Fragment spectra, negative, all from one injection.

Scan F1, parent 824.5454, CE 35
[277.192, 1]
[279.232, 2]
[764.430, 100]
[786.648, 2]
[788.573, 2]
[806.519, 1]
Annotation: Tentative composition C45H79NO10P-. Much of the strong signal is not assigned to this ion. Retention time: 93.9 min.

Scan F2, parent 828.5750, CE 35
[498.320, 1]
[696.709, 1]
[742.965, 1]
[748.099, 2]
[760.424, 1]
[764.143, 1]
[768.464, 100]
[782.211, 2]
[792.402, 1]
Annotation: Tentative composition C45H83NO10P-. Much of the strong signal is not assigned to this ion. Retention time: 96.6 min.

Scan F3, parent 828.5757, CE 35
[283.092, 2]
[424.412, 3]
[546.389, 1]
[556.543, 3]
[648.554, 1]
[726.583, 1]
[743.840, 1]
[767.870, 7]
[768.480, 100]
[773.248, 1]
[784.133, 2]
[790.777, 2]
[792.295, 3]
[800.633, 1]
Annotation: Tentative composition C45H83NO10P-. Much of the strong signal is not assigned to this ion. Retention time: 98.2 min.

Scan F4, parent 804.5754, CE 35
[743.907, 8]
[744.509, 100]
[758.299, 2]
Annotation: Tentative composition C43H83NO10P-. Much of the strong signal is not assigned to this ion. Retention time: 97.3 min.

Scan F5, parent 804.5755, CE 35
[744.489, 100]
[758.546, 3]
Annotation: Tentative composition C43H83NO10P-. Retention time: 96.2 min.

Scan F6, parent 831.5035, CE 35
[241.088, 20] = C15H13O3-
[255.234, 51] = C16H31O2-
[277.307, 25]
[297.107, 16]
[315.225, 3]
[391.251, 60] = C23H35O5-
[409.432, 3]
[413.273, 6]
[497.391, 1]
[553.374, 100] = C31H53O8-
[571.373, 22]
[575.317, 21]
[593.206, 2]
[770.515, 27]
[771.540, 14]
[813.796, 1]
Annotation: Tentatively the lipid PI 34:3 (C43H77O13P, [M-H]-). This scan alone may not settle the call. Retention time: 94.1 min.

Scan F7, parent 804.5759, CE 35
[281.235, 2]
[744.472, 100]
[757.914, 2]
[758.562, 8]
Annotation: Ion formula C43H83NO10P-; adduct and structure open. Much of the strong signal is not assigned to this ion. Retention time: 99.2 min.

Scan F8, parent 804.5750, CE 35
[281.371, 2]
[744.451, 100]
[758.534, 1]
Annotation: Tentative composition C43H83NO10P-. Much of the strong signal is not assigned to this ion. Retention time: 94.6 min.

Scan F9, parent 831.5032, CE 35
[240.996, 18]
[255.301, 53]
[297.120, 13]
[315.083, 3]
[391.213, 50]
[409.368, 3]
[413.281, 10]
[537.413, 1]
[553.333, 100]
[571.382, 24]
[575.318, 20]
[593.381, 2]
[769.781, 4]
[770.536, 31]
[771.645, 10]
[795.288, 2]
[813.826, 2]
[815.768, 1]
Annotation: Tentative composition C43H76O13P-. This scan alone may not settle the call. Retention time: 99.0 min.

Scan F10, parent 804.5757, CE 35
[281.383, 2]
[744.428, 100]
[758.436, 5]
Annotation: Ion formula C43H83NO10P-; adduct and structure open. This scan alone may not settle the call. Much of the strong signal is not assigned to this ion. Retention time: 98.3 min.

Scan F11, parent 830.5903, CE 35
[240.784, 2]
[255.253, 7]
[279.113, 2]
[297.141, 4]
[391.233, 9]
[409.077, 2]
[412.954, 3]
[537.364, 2]
[553.406, 20]
[571.514, 4]
[575.242, 4]
[762.389, 2]
[768.930, 5]
[769.705, 46]
[770.511, 100] = C42H75O10P-•
[784.515, 2]
[812.163, 2]
[812.978, 2]
Annotation: Tentatively the lipid PC 36:2 (C44H84NO8P, [M+HCOO]-). Retention time: 96.4 min.

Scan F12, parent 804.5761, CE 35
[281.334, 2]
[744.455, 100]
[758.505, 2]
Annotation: Ion formula C43H83NO10P-; adduct and structure open. Much of the strong signal is not assigned to this ion. Retention time: 95.6 min.

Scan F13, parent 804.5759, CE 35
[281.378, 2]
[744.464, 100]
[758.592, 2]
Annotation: Ion formula C43H83NO10P-; adduct and structure open. This scan alone may not settle the call. Much of the strong signal is not assigned to this ion. Retention time: 93.9 min.

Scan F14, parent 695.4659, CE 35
[279.269, 100] = C19H35O-
[281.335, 2]
[414.480, 3]
[415.260, 77] = C22H40O5P-
[433.290, 37] = C26H42O3P-
[441.461, 3]
[443.417, 2]
[461.458, 7]
[462.527, 3]
[489.827, 1]
[494.558, 1]
[605.681, 2]
[631.002, 26]
[635.629, 6]
[651.062, 6]
[674.974, 2]
[676.595, 10]
[677.527, 14]
Annotation: Tentative composition C39H68O8P-. Another ion of the same compound would help confirm this. Retention time: 98.1 min.

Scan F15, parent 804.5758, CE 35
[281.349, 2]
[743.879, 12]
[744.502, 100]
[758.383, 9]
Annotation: Tentative composition C43H83NO10P-. Much of the strong signal is not assigned to this ion. Retention time: 97.6 min.

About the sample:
Listed for the study as a whole: Petroselinum crispum, blank sample
MS platform: LTQ-FT (Thermo Fisher Scientific)
Run details: treatment: greenhouse grown, 34S labeled; tissue: shoot; cultivar: Paramount; organism: Petroselinum crispum
Project: LC-MS analysis of parsley
